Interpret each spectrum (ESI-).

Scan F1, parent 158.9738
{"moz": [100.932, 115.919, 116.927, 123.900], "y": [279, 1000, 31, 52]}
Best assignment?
Reads as inorganic or metal-containing ion. Confidence 0.80. tR 1.8 min. Energy setting: 30.

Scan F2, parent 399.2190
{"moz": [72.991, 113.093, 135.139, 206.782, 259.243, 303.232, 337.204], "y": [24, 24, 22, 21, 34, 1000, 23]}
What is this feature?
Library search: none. Tentative formulas, best first: C21H35O5S- 0.20. tR 1.8 min. Energy setting: 30.

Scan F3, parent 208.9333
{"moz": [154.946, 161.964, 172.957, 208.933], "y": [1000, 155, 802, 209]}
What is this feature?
The ion is C7H4Cl3O-. A better scan would help confirm this. tR 1.8 min. Energy setting: 30.

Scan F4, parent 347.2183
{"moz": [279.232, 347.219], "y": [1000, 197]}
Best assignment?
Tentative composition C19H32NaO4-. This ion alone may not settle the call. Confidence 0.69. tR 2.0 min. Energy setting: 30.
Assigned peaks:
  347.219 = C19H32NaO4- precursor
  279.232 = C18H31O2- loss of CHNaO2

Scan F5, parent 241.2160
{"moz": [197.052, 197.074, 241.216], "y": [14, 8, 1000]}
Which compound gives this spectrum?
Tentative composition C15H29O2-. A better scan would help confirm this. tR 1.8 min. Energy setting: 30.

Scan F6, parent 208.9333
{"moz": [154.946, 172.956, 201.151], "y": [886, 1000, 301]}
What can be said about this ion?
Tentative composition C7H4Cl3O-. A better scan would help confirm this. Confidence 0.89. tR 1.9 min. Energy setting: 30.
Assigned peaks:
  172.956 = C7H3Cl2O- loss of HCl

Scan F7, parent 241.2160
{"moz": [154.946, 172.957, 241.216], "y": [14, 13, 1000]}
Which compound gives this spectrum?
Tentative composition C15H29O2-. A better scan would help confirm this. tR 1.9 min. Energy setting: 30.

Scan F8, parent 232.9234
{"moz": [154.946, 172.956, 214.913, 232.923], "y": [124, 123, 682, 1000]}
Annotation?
Reads as inorganic or metal-containing ion. Confidence 0.80. tR 1.9 min. Energy setting: 30.

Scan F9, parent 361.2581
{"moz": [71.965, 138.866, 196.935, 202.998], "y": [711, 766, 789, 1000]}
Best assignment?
Tentative composition C19H37O6-. Some main peaks are unassigned, so the spectrum may be mixed. tR 1.8 min. Energy setting: 30.

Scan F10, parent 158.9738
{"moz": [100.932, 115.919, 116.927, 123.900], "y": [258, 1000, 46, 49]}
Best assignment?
Reads as inorganic or metal-containing ion. Confidence 0.80. tR 1.9 min. Energy setting: 30.

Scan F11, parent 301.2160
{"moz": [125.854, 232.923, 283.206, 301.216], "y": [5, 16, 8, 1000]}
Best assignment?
Tentative composition C20H29O2-. tR 1.8 min. Energy setting: 30.

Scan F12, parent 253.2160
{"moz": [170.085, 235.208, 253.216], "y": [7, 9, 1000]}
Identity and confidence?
The ion is C16H29O2-. A better scan would help confirm this. tR 1.8 min. Energy setting: 30.

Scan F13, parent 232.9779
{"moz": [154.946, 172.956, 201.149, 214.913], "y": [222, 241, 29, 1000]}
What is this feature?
Reads as inorganic or metal-containing ion. Confidence 0.80. The spectrum may be mixed. tR 1.9 min. Energy setting: 30.

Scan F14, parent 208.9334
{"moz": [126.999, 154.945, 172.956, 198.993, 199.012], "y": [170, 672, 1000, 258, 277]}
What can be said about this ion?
Reads as inorganic or metal-containing ion. Confidence 0.80. tR 1.8 min. Energy setting: 30.

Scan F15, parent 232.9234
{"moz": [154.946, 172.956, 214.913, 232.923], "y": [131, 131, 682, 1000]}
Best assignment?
Reads as inorganic or metal-containing ion. Confidence 0.80. tR 1.8 min. Energy setting: 30.

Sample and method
Mass spectrometer: Thermo Q Exactive Plus Orbitrap
Method: CSH, negative mode
Run type: pooled QC
Sample metadata: material: Jejunum
Data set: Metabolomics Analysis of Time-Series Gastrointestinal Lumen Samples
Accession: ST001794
